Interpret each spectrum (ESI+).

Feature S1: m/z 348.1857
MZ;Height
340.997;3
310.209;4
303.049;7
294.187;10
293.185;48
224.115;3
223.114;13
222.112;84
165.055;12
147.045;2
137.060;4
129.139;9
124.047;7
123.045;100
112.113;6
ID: Fragments with one fitting formula: 129.139 C7H17N2+, 123.045 C7H7O2+, 112.113 C7H14N+. RT = 2.7 min

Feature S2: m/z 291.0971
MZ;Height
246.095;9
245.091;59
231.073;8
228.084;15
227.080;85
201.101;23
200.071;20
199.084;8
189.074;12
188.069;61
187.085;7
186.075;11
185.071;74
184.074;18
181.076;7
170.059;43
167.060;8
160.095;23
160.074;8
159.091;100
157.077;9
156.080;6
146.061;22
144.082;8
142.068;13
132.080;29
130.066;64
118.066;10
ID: [M+H]+ of C14H14N2O5; best candidate, uncertain: Malonyltryptophan, O=C(O)CC(=O)NC(Cc1c[nH]c2ccccc12)C(=O)O. Confidence 0.67. RT = 2.8 min.
Assigned peaks: 245.091 C13H13N2O3+ (loss of CH2O2); 227.080 C13H11N2O2+ (loss of CH2O2 + H2O); 201.101 C12H13N2O+ (loss of C2H2O4); 200.071 C12H10NO2+ (loss of C2H5NO3); 188.069 C11H10NO2+; 187.085 C11H11N2O+; 185.071 C11H9N2O+; 181.076 C12H9N2+; 170.059 C11H8NO+; 167.060 C11H7N2+; 159.091 C10H11N2+; 157.077 C10H9N2+; 156.080 C11H10N+; 146.061 C9H8NO+; 144.082 C10H10N+; 132.080 C9H10N+; 130.066 C9H8N+; 118.066 C8H8N+
Chance of each structure for C14H14N2O5 [M+H]+: Malonyltryptophan, O=C(O)CC(=O)NC(Cc1c[nH]c2ccccc12)C(=O)O, p=0.67; other, p=0.33

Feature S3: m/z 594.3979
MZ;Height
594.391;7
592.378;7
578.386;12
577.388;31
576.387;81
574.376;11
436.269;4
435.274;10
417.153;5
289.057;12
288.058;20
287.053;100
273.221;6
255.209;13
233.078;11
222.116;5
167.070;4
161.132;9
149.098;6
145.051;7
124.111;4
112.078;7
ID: Best ion formula, uncertain: C33H56NO8+. Class: Steroids and steroid derivatives. Confidence 0.85. RT = 3.0 min.
Assigned peaks: 576.387 C33H54NO7+ (loss of H2O); 436.269 C24H38NO6+; 435.274 C25H39O6+; 287.053 C15H11O6+; 273.221 C19H29O+; 255.209 C19H27+; 167.070 C9H11O3+; 161.132 C12H17+; 124.111 C8H14N+

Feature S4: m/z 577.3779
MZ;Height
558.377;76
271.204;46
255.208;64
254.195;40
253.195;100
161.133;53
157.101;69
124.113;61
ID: Best ion formula, uncertain: C33H53O8+. A better scan would help confirm this. Confidence 0.87. RT = 3.4 min.
Assigned peaks: 271.204 C19H27O+; 253.195 C19H25+; 161.133 C12H17+; 157.101 C12H13+

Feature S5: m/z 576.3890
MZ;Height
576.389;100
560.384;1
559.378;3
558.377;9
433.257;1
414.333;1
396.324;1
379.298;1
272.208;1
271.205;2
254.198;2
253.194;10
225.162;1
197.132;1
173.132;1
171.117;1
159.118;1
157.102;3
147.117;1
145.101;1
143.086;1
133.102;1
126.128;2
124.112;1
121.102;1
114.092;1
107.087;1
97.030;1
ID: [M+H]+ of C33H53NO7; a weak lead is 3beta-{O-glucopyranosyloxy}-22alphaN-spirosol-5-ene, CC1CCC2(NC1)OC1CC3C4CC=C5CC(OC6OC(CO)C(O)C(O)C6O)CCC5(C)C4CCC3(C)C1C2C or something close to it. Class: Steroids and steroid derivatives. Confidence 0.56. RT = 3.4 min.
Assigned peaks: 576.389 C33H54NO7+ precursor; 558.377 C33H52NO6+ (loss of H2O); 433.257 C25H37O6+; 379.298 C27H39O+; 271.205 C19H27O+; 253.194 C19H25+; 225.162 C17H21+; 197.132 C15H17+; 173.132 C13H17+; 171.117 C13H15+; 157.102 C12H13+; 147.117 C11H15+; 145.101 C11H13+; 143.086 C11H11+; 133.102 C10H13+; 126.128 C8H16N+; 124.112 C8H14N+; 121.102 C9H13+; 114.092 C6H12NO+; 107.087 C8H11+
Chance of each structure for C33H53NO7 [M+H]+: 3beta-{O-glucopyranosyloxy}-22alphaN-spirosol-5-ene, CC1CCC2(NC1)OC1CC3C4CC=C5CC(OC6OC(CO)C(O)C(O)C6O)CCC5(C)C4CCC3(C)C1C2C, p=0.56; other, p=0.44

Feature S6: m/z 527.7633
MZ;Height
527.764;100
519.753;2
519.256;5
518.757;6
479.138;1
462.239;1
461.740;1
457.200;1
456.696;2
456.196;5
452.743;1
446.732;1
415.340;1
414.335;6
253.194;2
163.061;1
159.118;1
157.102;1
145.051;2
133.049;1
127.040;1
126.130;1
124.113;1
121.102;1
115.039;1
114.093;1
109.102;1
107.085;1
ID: Fragments with one fitting formula: 159.118 C12H15+, 124.113 C8H14N+, 121.102 C9H13+, 115.039 C5H7O3+, 109.102 C8H13+, 107.085 C8H11+. RT = 3.4 min

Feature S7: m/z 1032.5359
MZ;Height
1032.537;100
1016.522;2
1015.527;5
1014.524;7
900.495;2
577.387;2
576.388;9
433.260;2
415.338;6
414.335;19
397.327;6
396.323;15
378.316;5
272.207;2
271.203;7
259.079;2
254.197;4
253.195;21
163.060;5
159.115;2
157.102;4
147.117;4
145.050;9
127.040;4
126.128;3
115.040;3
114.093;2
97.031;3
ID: Likely Dehydrotomatine, CC1CCC2(NC1)OC1CC3C4CC=C5CC(OC6OC(CO)C(OC7OC(CO)C(O)C(OC8OCC(O)C(O)C8O)C7OC7OC(CO)C(O)C(O)C7O)C(O)C6O)CCC5(C)C4CCC3(C)C1C2C or a close isomer (C50H81NO21, [M+H]+). Class: Steroids and steroid derivatives. Confidence 0.76. RT = 3.4 min.
Assigned peaks: 1032.537 C50H82NO21+ precursor; 1014.524 C50H80NO20+ (loss of H2O); 900.495 C45H74NO17+; 577.387 C37H53O5+; 576.388 C33H54NO7+; 433.260 C25H37O6+; 414.335 C27H44NO2+; 378.316 C27H40N+; 271.203 C19H27O+; 253.195 C19H25+; 163.060 C6H11O5+; 157.102 C12H13+; 147.117 C11H15+; 145.050 C6H9O4+; 126.128 C8H16N+
Chance of each structure for C50H81NO21 [M+H]+: Dehydrotomatine, CC1CCC2(NC1)OC1CC3C4CC=C5CC(OC6OC(CO)C(OC7OC(CO)C(O)C(OC8OCC(O)C(O)C8O)C7OC7OC(CO)C(O)C(O)C7O)C(O)C6O)CCC5(C)C4CCC3(C)C1C2C, p=0.44; other, p=0.56

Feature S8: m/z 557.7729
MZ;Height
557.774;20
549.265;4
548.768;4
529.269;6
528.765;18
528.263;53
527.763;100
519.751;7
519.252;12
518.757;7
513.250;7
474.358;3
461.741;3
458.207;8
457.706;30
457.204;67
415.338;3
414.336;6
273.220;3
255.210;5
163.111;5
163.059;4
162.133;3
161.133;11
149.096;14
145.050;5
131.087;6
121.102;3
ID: Losses from the precursor: CH2O to 527.763. Fragments with one fitting formula: 161.133 C12H17+, 131.087 C10H11+. RT = 3.4 min

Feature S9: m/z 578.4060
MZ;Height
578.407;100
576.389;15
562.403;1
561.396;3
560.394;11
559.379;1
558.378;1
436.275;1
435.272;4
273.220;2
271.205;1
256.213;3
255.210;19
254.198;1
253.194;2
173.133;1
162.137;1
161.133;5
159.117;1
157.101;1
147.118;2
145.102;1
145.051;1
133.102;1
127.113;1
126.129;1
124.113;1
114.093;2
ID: [M+H]+ of C33H55NO7; a weak lead is CC1CCC2(NC1)OC1CC3C4CCC5CC(OC6OC(CO)C(O)C(O)C6O)CCC5(C)C4CCC3(C)C1C2C or something close to it. Confidence 0.69. RT = 3.5 min.
Assigned peaks: 578.407 C33H56NO7+ precursor; 560.394 C33H54NO6+ (loss of H2O); 435.272 C25H39O6+; 273.220 C19H29O+; 255.210 C19H27+; 253.194 C19H25+; 173.133 C13H17+; 161.133 C12H17+; 159.117 C12H15+; 157.101 C12H13+; 147.118 C11H15+; 133.102 C10H13+; 124.113 C8H14N+
Chance of each structure for C33H55NO7 [M+H]+: CC1CCC2(NC1)OC1CC3C4CCC5CC(OC6OC(CO)C(O)C(O)C6O)CCC5(C)C4CCC3(C)C1C2C, p=0.69; other, p=0.31

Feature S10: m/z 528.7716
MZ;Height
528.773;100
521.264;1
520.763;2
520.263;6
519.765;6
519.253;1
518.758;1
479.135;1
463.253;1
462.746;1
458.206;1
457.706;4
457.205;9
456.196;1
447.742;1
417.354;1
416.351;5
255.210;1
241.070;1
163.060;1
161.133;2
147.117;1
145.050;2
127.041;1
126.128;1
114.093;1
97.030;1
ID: Fragments with one fitting formula: 161.133 C12H17+, 147.117 C11H15+, 126.128 C8H16N+, 114.093 C6H12NO+. RT = 3.5 min

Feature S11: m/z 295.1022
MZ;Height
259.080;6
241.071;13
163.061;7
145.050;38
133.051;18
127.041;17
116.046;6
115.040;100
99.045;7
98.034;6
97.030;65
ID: Ion C11H19O9+, likely [M+H]+ of C11H18O9; structure open. Confidence 0.82. RT = 3.5 min.
Assigned peaks: 259.080 C11H15O7+ (loss of 2 H2O); 241.071 C11H13O6+ (loss of 3 H2O); 163.061 C6H11O5+; 145.050 C6H9O4+; 133.051 C5H9O4+; 115.040 C5H7O3+; 99.045 C5H7O2+
Chance of each structure for C11H20O10 [M+H-H2O]+: Vicianose, OC1COC(OCC2OC(O)C(O)C(O)C2O)C(O)C1O, p=0.12; other, p=0.88

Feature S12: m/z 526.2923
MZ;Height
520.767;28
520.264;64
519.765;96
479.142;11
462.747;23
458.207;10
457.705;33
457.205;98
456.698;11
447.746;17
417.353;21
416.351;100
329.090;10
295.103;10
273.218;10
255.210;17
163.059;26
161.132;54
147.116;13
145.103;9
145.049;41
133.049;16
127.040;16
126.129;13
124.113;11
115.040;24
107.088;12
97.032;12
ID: Fragments with one fitting formula: 124.113 C8H14N+. RT = 3.6 min

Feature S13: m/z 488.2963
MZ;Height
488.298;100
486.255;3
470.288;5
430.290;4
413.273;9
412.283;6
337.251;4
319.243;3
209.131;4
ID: [M+Na]+ of C26H43NO6; best candidate, uncertain: glycocholic acid, CC(CCC(=O)NCC(=O)O)C1CCC2C3C(O)CC4CC(O)CCC4(C)C3CC(O)C12C. Confidence 0.55. RT = 4.1 min.
Assigned peaks: 488.298 C26H43NNaO6+ precursor; 470.288 C26H41NNaO5+ (loss of H2O); 430.290 C24H41NNaO4+ (loss of C2H2O2); 319.243 C24H31+
Chance of each structure for C26H43NO6 [M+Na]+: glycocholic acid, CC(CCC(=O)NCC(=O)O)C1CCC2C3C(O)CC4CC(O)CCC4(C)C3CC(O)C12C, p=0.55; CC(CCC(=O)NCC(=O)O)C1CCC2C3CC(O)C4CC(O)CCC4(C)C3CC(O)C12C, p=0.04; other, p=0.41

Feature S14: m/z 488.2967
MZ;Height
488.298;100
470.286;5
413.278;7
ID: Ion C26H43NNaO6+, likely [M+Na]+ of C26H43NO6; structure open. Class: Steroids and steroid derivatives. A better scan would help confirm this. Confidence 0.83. RT = 4.2 min.
Assigned peaks: 488.298 C26H43NNaO6+ precursor; 470.286 C26H41NNaO5+ (loss of H2O)
Chance of each structure for C26H43NO6 [M+Na]+: glycohyocholic acid, CC(CCC(=O)NCC(=O)O)C1CCC2C3C(O)C(O)C4CC(O)CCC4(C)C3CCC12C, p=0.18; CC(CCC(=O)NCC(=O)O)C1CCC2C3(O)CCC4CC(O)CCC4(C)C3CC(O)C12C, p=0.08; CC(CCC(=O)NCC(=O)O)C1CCC2C3CC(O)C4CC(O)CCC4(C)C3CC(O)C12C, p=0.08; CC(CCC(=O)NCC(=O)O)C1CCC2C3CC(O)C4(O)CC(O)CCC4(C)C3CCC12C, p=0.04; other, p=0.62

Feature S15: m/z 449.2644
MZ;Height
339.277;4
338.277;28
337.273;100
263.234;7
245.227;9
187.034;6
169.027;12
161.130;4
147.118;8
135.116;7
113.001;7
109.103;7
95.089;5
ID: [M+H]+ of C22H41O7P; a weak lead is CCCCCC=CCC=CCCCCCCCC(=O)OCC(O)COP(=O)(O)OC or something close to it. Class: Glycerophospholipids. A better scan would help confirm this. Confidence 0.52. RT = 6.2 min.
Assigned peaks: 337.273 C21H37O3+; 245.227 C18H29+; 147.118 C11H15+; 135.116 C10H15+; 113.001 CH6O4P+
Chance of each structure for C22H41O7P [M+H]+: CCCCCC=CCC=CCCCCCCCC(=O)OCC(O)COP(=O)(O)OC, p=0.36; CCCCCC=CCC=CCCCCCCCC(=O)OC(CO)COP(=O)(O)OC (in silico), p=0.04; other, p=0.60

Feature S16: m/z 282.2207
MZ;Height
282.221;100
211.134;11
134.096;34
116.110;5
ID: [M+H]+ of C20H27N; best candidate, uncertain: N-phenyl-4-(2,4,4-trimethylpentan-2-yl)aniline, CC(C)(C)CC(C)(C)c1ccc(Nc2ccccc2)cc1. Class: Benzene and substituted derivatives. Confidence 0.55. RT = 7.6 min.
Assigned peaks: 282.221 C20H28N+ precursor; 134.096 C9H12N+
Chance of each structure for C20H27N [M+H]+: N-phenyl-4-(2,4,4-trimethylpentan-2-yl)aniline, CC(C)(C)CC(C)(C)c1ccc(Nc2ccccc2)cc1, p=0.55; DBDPA, CC(C)(C)c1ccc(Nc2ccc(C(C)(C)C)cc2)cc1, p=0.10; 4-(2-methylheptan-2-yl)-N-phenylaniline, CCCCCC(C)(C)c1ccc(Nc2ccccc2)cc1, p=0.06; other, p=0.29

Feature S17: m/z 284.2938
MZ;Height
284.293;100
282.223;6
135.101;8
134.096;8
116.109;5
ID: Ion formula C18H38NO+; adduct and structure open. RT = 7.9 min

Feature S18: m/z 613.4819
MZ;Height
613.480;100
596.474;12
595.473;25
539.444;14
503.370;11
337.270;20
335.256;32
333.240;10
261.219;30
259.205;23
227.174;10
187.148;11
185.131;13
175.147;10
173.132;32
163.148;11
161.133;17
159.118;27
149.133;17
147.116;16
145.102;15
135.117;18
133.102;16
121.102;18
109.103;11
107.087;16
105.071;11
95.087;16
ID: Ion C39H65O5+, likely [M+H]+ of C39H64O5; structure open. Confidence 0.91. RT = 8.3 min.
Assigned peaks: 613.480 C39H65O5+ precursor; 595.473 C39H63O4+ (loss of H2O); 539.444 C36H59O3+ (loss of C3H6O2); 503.370 C31H51O5+; 335.256 C21H35O3+; 333.240 C21H33O3+; 261.219 C18H29O+; 259.205 C18H27O+; 187.148 C14H19+; 185.131 C14H17+; 175.147 C13H19+; 173.132 C13H17+; 163.148 C12H19+; 161.133 C12H17+; 159.118 C12H15+; 149.133 C11H17+; 147.116 C11H15+; 145.102 C11H13+; 135.117 C10H15+; 133.102 C10H13+; 107.087 C8H11+

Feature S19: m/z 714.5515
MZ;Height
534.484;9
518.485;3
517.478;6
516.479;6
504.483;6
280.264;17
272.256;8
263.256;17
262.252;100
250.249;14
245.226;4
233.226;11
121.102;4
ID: Tentatively the lipid HexCer 34:2;O3 (C40H75NO9, [M+H]+). Confidence 0.52. RT = 8.7 min.
Assigned peaks: 534.484 C34H64NO3+; 516.479 C34H62NO2+; 280.264 C18H34NO+; 272.256 C16H34NO2+; 262.252 C18H32N+; 245.226 C18H29+; 233.226 C17H29+; 121.102 C9H13+

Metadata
Source: Solanum lycopersicum
Instrument: maXis
Method: maXis QTOF, C18, positive mode
Material: petiole
Study: 3D Nightshade MaXis
